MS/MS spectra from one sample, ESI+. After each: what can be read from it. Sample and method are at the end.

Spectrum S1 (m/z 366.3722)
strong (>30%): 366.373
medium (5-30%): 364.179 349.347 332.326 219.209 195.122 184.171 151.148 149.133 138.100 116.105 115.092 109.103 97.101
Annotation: Tentative composition C24H48NO+. A better scan would help confirm this. RT 9.3 min.

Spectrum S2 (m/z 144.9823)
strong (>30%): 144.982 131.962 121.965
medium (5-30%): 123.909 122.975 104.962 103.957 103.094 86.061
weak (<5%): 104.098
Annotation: Tentative composition C5H2N2NaS+. A better scan would help confirm this. Much of the strong signal is not assigned to this ion. RT 9.3 min.

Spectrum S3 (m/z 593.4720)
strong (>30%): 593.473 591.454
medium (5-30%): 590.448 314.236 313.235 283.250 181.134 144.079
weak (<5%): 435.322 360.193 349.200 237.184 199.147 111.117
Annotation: Small ions: 111.117 C8H15+. RT 9.4 min.

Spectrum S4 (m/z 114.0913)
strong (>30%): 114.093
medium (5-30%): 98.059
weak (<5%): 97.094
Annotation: Composition C6H12NO+; not identified further. A better scan would help confirm this. RT 9.4 min.

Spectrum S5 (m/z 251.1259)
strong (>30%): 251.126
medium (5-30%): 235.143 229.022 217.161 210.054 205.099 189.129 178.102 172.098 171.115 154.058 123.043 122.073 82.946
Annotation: Tentative composition C12H20NaO4+. A better scan would help confirm this. RT 9.4 min.

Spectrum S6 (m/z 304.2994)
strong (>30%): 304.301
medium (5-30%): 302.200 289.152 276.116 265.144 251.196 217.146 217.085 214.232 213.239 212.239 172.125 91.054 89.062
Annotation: Composition C21H38N+; not identified further. RT 9.4 min.

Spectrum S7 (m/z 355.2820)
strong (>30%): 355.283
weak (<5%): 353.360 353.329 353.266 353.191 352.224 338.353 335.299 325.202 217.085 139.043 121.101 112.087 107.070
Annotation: Tentative composition C19H40NaO4+. This ion alone may not settle the call. RT 9.6 min.

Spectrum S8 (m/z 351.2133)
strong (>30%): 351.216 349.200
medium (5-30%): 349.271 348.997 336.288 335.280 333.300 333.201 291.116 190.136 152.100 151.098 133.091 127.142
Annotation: Precursor loses H2O to 333.201. RT 9.6 min.

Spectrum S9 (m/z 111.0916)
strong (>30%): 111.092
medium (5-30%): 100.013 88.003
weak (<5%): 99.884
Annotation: Tentative composition C6H11N2+. RT 9.7 min.

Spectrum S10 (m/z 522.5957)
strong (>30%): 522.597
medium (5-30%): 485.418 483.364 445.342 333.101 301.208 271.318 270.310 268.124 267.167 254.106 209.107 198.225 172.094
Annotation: Tentative composition C36H76N+. A better scan would help confirm this. RT 9.8 min.

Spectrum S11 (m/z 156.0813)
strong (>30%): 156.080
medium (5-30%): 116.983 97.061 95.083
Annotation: Tentative composition C11H10N+. A better scan would help confirm this. RT 9.8 min.

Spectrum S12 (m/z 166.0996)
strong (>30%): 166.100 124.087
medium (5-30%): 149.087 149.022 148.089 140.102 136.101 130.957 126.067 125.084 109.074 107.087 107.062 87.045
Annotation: Precursor loses H2O to 148.089. Small ions: 87.045 C4H7O2+. RT 9.9 min.

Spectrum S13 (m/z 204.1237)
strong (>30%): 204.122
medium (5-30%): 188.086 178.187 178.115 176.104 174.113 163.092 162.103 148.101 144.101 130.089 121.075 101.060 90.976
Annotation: Tentative composition C9H18NO4+. RT 9.9 min.

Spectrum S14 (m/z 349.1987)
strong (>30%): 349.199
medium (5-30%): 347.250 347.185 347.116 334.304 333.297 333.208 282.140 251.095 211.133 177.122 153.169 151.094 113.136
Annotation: Not annotated. RT 9.9 min.

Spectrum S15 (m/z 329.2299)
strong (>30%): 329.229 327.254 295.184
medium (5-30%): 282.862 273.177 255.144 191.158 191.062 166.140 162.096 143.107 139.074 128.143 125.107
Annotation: Small ions: 128.143 C8H18N+, 125.107 C7H13N2+. RT 9.9 min.

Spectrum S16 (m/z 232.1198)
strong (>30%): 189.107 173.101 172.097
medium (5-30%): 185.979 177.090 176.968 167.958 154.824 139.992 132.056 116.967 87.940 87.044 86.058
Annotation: Tentative composition C10H18NO5+. A better scan would help confirm this. Much of the strong signal is not assigned to this ion. RT 10.0 min.

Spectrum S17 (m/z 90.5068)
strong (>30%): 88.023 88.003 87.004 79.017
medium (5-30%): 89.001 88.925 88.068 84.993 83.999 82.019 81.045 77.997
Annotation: No annotation. RT 10.0 min.

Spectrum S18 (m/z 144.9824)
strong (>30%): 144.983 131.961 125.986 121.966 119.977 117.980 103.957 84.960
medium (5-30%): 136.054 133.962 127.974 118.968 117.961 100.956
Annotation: Tentative composition C5H2N2NaS+. A better scan would help confirm this. Much of the strong signal is not assigned to this ion. RT 10.0 min.

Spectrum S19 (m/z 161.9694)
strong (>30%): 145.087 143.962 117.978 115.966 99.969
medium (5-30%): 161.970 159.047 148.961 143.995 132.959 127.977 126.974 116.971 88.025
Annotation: Precursor loses CO2 to 117.978. RT 10.0 min.

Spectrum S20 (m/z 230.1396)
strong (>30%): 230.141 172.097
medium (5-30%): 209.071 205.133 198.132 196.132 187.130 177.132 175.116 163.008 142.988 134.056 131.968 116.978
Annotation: Tentative composition C12H16N5+. The call may need more than this one scan. Much of the strong signal is not assigned to this ion. RT 10.0 min.

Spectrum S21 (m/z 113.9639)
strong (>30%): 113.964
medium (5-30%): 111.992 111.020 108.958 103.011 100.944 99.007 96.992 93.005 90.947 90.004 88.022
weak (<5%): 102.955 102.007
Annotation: Probably not a sample metabolite as such: iron adduct ion, FeC2H4NO+. RT 10.0 min.

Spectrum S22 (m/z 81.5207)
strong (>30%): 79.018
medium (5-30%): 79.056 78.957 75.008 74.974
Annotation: Unknown. RT 10.0 min.

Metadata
Listed for the study as a whole: Homo sapiens, environmental samples
Acquired on: maXis
Preparation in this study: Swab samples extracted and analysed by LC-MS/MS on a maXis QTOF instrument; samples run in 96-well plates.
Material: house wall surface
Dataset: Amazon skin and environmental samples
